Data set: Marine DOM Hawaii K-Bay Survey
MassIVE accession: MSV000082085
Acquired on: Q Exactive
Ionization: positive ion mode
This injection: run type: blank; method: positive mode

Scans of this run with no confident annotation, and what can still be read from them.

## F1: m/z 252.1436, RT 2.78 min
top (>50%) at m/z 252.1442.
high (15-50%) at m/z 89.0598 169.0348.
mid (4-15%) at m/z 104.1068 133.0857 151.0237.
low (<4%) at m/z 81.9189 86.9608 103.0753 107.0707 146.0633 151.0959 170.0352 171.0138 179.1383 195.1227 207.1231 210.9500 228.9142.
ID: By mass alone: 104.1068 C5H14NO+, 103.0753 C5H11O2+, 89.0598 C4H9O2+. Commonly read as 89.0598 (polyethylene glycol unit), though other structures fit.

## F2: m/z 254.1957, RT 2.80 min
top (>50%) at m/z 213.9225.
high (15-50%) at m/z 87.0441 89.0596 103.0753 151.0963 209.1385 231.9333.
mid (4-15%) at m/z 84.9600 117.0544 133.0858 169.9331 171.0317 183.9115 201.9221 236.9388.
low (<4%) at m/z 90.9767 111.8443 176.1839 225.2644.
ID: Ion formula probably C11H28NO5+.

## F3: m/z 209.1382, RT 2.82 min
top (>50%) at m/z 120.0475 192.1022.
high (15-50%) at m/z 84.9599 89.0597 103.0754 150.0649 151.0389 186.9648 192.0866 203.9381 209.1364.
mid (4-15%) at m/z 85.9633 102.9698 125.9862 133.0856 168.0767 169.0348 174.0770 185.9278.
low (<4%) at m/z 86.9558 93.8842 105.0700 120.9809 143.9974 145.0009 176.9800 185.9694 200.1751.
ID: Ion formula probably C9H21O5+. Much of the strong signal is not assigned to this ion.

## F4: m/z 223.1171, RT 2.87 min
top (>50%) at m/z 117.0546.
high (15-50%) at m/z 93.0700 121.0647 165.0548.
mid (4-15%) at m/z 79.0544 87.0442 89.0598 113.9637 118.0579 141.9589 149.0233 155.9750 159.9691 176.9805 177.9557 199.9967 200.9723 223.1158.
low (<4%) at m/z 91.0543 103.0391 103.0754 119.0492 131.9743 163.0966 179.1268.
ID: Ion formula probably C9H19O6+. This spectrum alone may not be enough to confirm it. Estimated probability 0.82.
Assigned peaks: 223.1158 C9H19O6+ precursor; 121.0647 C8H9O+ loss of CH10O5; 117.0546 C5H9O3+ loss of C4H10O3; 93.0700 C7H9+ loss of C2H10O6; 89.0598 C4H9O2+ loss of C5H10O4; 87.0442 C4H7O2+ loss of C5H12O4; 79.0544 C6H7+ loss of C3H12O6

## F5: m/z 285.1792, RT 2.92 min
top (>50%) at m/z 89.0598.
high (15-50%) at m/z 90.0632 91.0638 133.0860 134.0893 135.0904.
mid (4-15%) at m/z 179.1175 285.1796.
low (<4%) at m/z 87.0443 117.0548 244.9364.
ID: By mass alone: 133.0860 C6H13O3+, 89.0598 C4H9O2+. Commonly read as 133.0860 (polyethylene glycol unit), 89.0598 (polyethylene glycol unit), though other structures fit.

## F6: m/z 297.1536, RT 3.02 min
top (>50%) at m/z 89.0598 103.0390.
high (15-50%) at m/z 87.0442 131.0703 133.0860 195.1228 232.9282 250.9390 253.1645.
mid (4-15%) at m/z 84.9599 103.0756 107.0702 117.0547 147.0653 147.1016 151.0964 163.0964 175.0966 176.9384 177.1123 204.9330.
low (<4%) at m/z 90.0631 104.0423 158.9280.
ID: Likely magnesium adduct ion: MgC17H23NO2+. Estimated probability 0.78.

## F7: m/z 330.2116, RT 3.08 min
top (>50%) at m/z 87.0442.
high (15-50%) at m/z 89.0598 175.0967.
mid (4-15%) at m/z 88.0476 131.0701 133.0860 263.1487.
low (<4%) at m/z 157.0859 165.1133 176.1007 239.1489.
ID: Ion C13H32NO8+, likely [M+NH4]+ of C13H28O8; structure open. This scan alone may not settle the call. Estimated probability 0.75.
Assigned peaks: 263.1487 C12H23O6+ loss of CH9NO2; 175.0967 C8H15O4+ loss of C5H17NO4; 133.0860 C6H13O3+ loss of C7H19NO5; 131.0701 C6H11O3+ loss of C7H21NO5; 89.0598 C4H9O2+; 87.0442 C4H7O2+

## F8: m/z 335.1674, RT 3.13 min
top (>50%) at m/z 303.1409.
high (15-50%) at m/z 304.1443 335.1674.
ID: Ion formula probably C13H28NaO8+. Estimated probability 0.52.
Assigned peaks: 335.1674 C13H28NaO8+ precursor; 303.1409 C12H24NaO7+ loss of CH4O
Structure candidates for C13H28O8 [M+Na]+, most likely first: COC(OC)C(CO)(CO)CC(CO)(CO)C(OC)OC 0.39; none of these 0.61
